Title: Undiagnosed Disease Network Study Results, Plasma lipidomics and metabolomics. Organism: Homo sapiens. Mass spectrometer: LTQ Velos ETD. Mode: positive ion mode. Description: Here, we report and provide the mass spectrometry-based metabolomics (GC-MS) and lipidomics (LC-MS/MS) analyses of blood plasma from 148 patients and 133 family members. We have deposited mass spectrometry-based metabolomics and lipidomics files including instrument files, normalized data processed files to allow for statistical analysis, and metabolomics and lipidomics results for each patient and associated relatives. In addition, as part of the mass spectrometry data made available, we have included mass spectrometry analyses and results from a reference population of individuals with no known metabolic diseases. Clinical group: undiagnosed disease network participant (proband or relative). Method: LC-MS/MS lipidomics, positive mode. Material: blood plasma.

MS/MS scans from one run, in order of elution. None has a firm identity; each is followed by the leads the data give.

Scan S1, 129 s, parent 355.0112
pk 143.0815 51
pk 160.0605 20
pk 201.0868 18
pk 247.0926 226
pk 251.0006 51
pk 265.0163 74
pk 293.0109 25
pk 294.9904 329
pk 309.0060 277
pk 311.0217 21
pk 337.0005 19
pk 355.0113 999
Mass differences fit CH2O2 to 309.0060, C2H4O2 to 294.9904. Fragments with one fitting formula: 143.0815 C6H11N2O2+.

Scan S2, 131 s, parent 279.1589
pk 95.0853 46 [C7H11+]
pk 149.0233 999 [C8H5O3+]
pk 198.8962 170
pk 262.1805 51
Tentatively Dibutyl phthalate, CCCCOC(=O)c1ccccc1C(=O)OCCCC or a related isomer (C16H22O4, [M+H]+).
Ranked candidates for C16H22O4 [M+H]+: Dibutyl phthalate, CCCCOC(=O)c1ccccc1C(=O)OCCCC 0.50 | Diisobutyl phthalate, CC(C)COC(=O)c1ccccc1C(=O)OCC(C)C 0.07 | MEHP, CCCCC(CC)COC(=O)c1ccccc1C(=O)O 0.05 | other 0.38

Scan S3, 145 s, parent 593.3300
pk 180.1021 369 [C10H14NO2+]
pk 301.1549 111 [C17H21N2O3+]
pk 303.1704 307 [C17H23N2O3+]
pk 343.1653 501 [C19H23N2O4+]
pk 344.1720 999 [C19H24N2O4+•]
pk 345.1712 70
pk 467.2375 72
pk 468.2486 463 [C26H34N3O5+]
pk 469.2568 228
pk 593.3326 526 [C33H45N4O6+ (precursor)]
Tentatively Urobilinogen, CCC1=C(C)C(Cc2[nH]c(Cc3[nH]c(CC4NC(=O)C(C)=C4CC)c(C)c3CCC(=O)O)c(CCC(=O)O)c2C)NC1=O (C33H44N4O6, [M+H]+). Class: Tetrapyrroles and derivatives.
Ranked candidates for C33H44N4O6 [M+H]+: Urobilinogen, CCC1=C(C)C(Cc2[nH]c(Cc3[nH]c(CC4NC(=O)C(C)=C4CC)c(C)c3CCC(=O)O)c(CCC(=O)O)c2C)NC1=O 0.59 | CCC=C(C)C(Cc1[nH]c(C=C2N=C(CC3NC(=O)C(C)=C3CC)C(C)=C2CCC(=O)O)c(CCC(=O)O)c1C)NC=O 0.05 | other 0.36

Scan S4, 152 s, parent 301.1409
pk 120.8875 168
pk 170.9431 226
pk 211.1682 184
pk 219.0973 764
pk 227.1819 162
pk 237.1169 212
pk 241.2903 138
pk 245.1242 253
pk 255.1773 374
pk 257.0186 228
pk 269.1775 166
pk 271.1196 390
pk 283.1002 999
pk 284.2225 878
The ion is C16H22NaO4+. This ion alone may not settle the call. Much of the strong signal is not assigned to this ion.

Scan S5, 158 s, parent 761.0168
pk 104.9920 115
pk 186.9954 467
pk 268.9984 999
Reads as salt cluster ion (C18H27O18Na10+).

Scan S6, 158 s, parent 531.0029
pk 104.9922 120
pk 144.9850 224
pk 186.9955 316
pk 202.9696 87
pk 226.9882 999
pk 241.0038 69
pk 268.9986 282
Likely inorganic or metal-containing ion. A better scan would help confirm this.

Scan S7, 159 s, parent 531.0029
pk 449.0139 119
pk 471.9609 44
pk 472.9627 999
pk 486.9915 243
Likely inorganic or metal-containing ion. A better scan would help confirm this.

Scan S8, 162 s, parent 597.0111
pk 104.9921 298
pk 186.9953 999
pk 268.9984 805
Reads as salt cluster ion (C14H21O14Na8+).
